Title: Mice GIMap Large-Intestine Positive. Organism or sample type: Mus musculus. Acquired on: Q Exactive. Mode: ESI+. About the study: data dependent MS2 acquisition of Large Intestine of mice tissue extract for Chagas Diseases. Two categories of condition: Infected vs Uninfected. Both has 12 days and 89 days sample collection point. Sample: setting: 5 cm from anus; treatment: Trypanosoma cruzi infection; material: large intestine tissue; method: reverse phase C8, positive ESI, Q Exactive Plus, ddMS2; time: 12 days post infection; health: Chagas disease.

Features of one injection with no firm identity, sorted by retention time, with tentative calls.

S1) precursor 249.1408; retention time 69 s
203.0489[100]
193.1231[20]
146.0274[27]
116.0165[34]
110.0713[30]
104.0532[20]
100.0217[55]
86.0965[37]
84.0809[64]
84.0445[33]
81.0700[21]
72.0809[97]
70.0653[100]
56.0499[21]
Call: Low-mass fragments fit 86.0965 C5H12N+, 84.0809 C5H10N+, 81.0700 C6H9+, 72.0809 C4H10N+, 70.0653 C4H8N+, 56.0499 C3H6N+. Commonly read as 86.0965 (leucine or isoleucine immonium), 84.0809 (lysine or pipecolate immonium), 70.0653 (proline immonium), though other structures fit.

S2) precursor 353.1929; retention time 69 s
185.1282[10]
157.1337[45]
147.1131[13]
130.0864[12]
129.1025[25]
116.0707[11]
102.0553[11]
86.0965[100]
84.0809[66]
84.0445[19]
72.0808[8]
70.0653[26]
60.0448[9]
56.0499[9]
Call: Low-mass fragments fit 157.1337 C8H17N2O+, 147.1131 C6H15N2O2+, 130.0864 C6H12NO2+, 129.1025 C6H13N2O+, 116.0707 C5H10NO2+, 102.0553 C4H8NO2+, 86.0965 C5H12N+, 84.0809 C5H10N+, 84.0445 C4H6NO+, 72.0808 C4H10N+, 70.0653 C4H8N+, 60.0448 C2H6NO+, 56.0499 C3H6N+. Commonly read as 86.0965 (leucine or isoleucine immonium), 84.0809 (lysine or pipecolate immonium), 84.0445 (glutamate or glutamine fragment), though other structures fit. Ranked ion formulas (unconfirmed): C15H25N6O4+, score 0.17.

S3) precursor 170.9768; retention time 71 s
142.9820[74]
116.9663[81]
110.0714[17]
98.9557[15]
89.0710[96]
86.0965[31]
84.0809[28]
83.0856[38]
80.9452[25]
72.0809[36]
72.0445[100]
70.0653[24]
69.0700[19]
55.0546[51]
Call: Mass differences fit CO to 142.9820.

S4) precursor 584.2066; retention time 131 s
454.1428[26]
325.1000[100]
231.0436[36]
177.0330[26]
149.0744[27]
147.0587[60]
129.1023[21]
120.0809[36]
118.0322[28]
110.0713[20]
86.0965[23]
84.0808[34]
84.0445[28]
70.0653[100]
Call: Tentative composition C21H38N5O10S2+. Estimated probability 0.59.
Assigned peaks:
- 70.0653: C4H8N+
- 84.0445: C4H6NO+
- 84.0808: C5H10N+
- 86.0965: C5H12N+
- 110.0713: C5H8N3+
- 118.0322: C4H8NOS+
- 120.0809: C8H10N+
- 129.1023: C6H13N2O+
- 147.0587: C5H11N2OS+
- 149.0744: C5H13N2OS+
- 454.1428: C15H28N5O7S2+
Ranked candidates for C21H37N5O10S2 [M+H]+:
- 16% CC(C)(CO)C(O)C(=O)NCCC(=O)NCCSSCC(NC(=O)CCC(N)C(=O)O)C(=O)NCC(=O)O (in silico)
- 84% other

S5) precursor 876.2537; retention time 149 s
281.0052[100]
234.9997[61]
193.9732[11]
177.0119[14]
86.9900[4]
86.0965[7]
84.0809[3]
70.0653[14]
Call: Low-mass fragments fit 86.0965 C5H12N+, 70.0653 C4H8N+.

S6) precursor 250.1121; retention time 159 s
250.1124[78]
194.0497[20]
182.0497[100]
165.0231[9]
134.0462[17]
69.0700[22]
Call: Tentatively N-(3-methylbut-2-enyl)-2-methylsulfanyl-7H-purin-6-amine, CSc1nc(NCC=C(C)C)c2[nH]cnc2n1 (C11H15N5S, [M+H]+). Estimated probability 0.52.
Assigned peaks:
- 69.0700: C5H9+
- 134.0462: C5H4N5+
- 165.0231: C6H5N4S+ (C5H11N lost)
- 182.0497: C6H8N5S+ (C5H8 lost)
- 194.0497: C7H8N5S+ (C4H8 lost)
- 250.1124: C11H16N5S+ (precursor)
Ranked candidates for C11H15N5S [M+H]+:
- 52% N-(3-methylbut-2-enyl)-2-methylsulfanyl-7H-purin-6-amine, CSc1nc(NCC=C(C)C)c2[nH]cnc2n1
- 48% other

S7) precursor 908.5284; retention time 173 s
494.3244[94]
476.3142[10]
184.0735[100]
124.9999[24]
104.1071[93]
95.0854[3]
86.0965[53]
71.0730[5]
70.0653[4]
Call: Low-mass fragments fit 104.1071 C5H14NO+, 86.0965 C5H12N+. Commonly read as 104.1071 (choline), though other structures fit.

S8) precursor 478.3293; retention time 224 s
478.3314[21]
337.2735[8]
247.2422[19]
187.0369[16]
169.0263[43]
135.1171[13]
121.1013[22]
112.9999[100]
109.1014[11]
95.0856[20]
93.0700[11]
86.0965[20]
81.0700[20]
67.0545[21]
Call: Tentative composition C24H49NO6P+. Estimated probability 0.54.
Assigned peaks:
- 67.0545: C5H7+
- 81.0700: C6H9+
- 86.0965: C5H12N+
- 93.0700: C7H9+
- 95.0856: C7H11+
- 109.1014: C8H13+
- 112.9999: CH6O4P+
- 121.1013: C9H13+
- 135.1171: C10H15+
- 169.0263: C4H10O5P+
- 187.0369: C4H12O6P+
- 247.2422: C18H31+
- 337.2735: C21H37O3+
- 478.3314: C24H49NO6P+ (precursor)

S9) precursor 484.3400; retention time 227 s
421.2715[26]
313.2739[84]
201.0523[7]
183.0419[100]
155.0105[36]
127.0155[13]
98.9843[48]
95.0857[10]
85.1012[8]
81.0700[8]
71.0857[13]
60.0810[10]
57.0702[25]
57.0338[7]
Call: Ranked ion formulas (unconfirmed): C23H51NO7P+, score 0.75. Top candidate: [M+H]+ of C23H50NO7P. Assuming C23H51NO7P+: fragment formulas: 421.2715 C21H42O6P+, 313.2739 C19H37O3+, 201.0523 C5H14O6P+, 183.0419 C5H12O5P+, 155.0105 C3H8O5P+, 127.0155 C2H8O4P+, 98.9843 H4O4P+, 95.0857 C7H11+, 85.1012 C6H13+, 81.0700 C6H9+, 71.0857 C5H11+, 60.0810 C3H10N+, 57.0702 C4H9+, 57.0338 C3H5O+.

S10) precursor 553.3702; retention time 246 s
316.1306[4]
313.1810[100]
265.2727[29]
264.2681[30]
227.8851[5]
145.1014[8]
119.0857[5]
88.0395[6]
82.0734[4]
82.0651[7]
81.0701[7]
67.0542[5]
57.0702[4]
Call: Low-mass fragments fit 145.1014 C11H13+, 88.0395 C3H6NO2+, 82.0651 C5H8N+, 81.0701 C6H9+.

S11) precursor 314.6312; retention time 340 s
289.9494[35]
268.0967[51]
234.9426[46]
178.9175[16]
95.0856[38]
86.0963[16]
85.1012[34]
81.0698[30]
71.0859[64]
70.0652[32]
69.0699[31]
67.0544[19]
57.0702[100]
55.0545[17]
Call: Low-mass fragments fit 95.0856 C7H11+, 86.0963 C5H12N+, 85.1012 C6H13+, 81.0698 C6H9+, 71.0859 C5H11+, 70.0652 C4H8N+, 69.0699 C5H9+, 67.0544 C5H7+, 57.0702 C4H9+, 55.0545 C4H7+. Commonly read as 86.0963 (leucine or isoleucine immonium), 70.0652 (proline immonium), though other structures fit.

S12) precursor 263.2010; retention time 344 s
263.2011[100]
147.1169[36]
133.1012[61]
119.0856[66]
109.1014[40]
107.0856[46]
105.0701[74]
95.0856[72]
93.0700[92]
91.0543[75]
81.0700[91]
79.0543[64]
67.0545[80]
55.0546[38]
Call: Low-mass fragments fit 147.1169 C11H15+, 133.1012 C10H13+, 119.0856 C9H11+, 109.1014 C8H13+, 107.0856 C8H11+, 105.0701 C8H9+, 95.0856 C7H11+, 93.0700 C7H9+, 91.0543 C7H7+, 81.0700 C6H9+, 79.0543 C6H7+, 67.0545 C5H7+, 55.0546 C4H7+. Commonly read as 91.0543 (benzyl or tropylium), though other structures fit.

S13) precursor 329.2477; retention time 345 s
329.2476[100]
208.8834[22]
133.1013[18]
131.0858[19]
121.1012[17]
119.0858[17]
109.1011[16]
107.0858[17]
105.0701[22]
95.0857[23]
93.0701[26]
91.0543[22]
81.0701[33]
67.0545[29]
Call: Low-mass fragments fit 133.1013 C10H13+, 131.0858 C10H11+, 121.1012 C9H13+, 119.0858 C9H11+, 109.1011 C8H13+, 107.0858 C8H11+, 105.0701 C8H9+, 95.0857 C7H11+, 93.0701 C7H9+, 91.0543 C7H7+, 81.0701 C6H9+, 67.0545 C5H7+. Commonly read as 91.0543 (benzyl or tropylium), though other structures fit.

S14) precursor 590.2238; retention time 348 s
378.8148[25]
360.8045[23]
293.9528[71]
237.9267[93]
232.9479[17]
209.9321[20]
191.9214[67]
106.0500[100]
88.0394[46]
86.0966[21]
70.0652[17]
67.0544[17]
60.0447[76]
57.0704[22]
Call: Low-mass fragments fit 106.0500 C3H8NO3+, 88.0394 C3H6NO2+, 86.0966 C5H12N+, 70.0652 C4H8N+, 67.0544 C5H7+, 60.0447 C2H6NO+, 57.0704 C4H9+. Commonly read as 70.0652 (proline immonium), though other structures fit.

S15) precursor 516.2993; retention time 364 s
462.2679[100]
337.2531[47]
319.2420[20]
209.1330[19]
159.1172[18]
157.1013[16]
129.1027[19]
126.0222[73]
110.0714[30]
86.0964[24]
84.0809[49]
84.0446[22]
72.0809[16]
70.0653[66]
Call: [M+H]+ of C26H45NO7S; a weak lead is taurohyocholic acid, CC(CCC(=O)NCCS(=O)(=O)O)C1CCC2C3C(O)C(O)C4CC(O)CCC4(C)C3CCC12C or something close to it. Estimated probability 0.65.
Assigned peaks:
- 70.0653: C4H8N+
- 72.0809: C4H10N+
- 84.0446: C4H6NO+
- 84.0809: C5H10N+
- 86.0964: C5H12N+
- 126.0222: C2H8NO3S+
- 157.1013: C12H13+
- 159.1172: C12H15+
- 209.1330: C16H17+
- 319.2420: C24H31+
- 337.2531: C24H33O+
- 462.2679: C26H40NO4S+ (3 H2O lost)
Ranked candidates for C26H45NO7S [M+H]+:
- 8% CC(CCC(=O)NCCS(=O)(=O)O)C1CCC2C3(O)CCC4CC(O)CCC4(C)C3CC(O)C12C
- 3% taurohyocholic acid, CC(CCC(=O)NCCS(=O)(=O)O)C1CCC2C3C(O)C(O)C4CC(O)CCC4(C)C3CCC12C
- 89% other
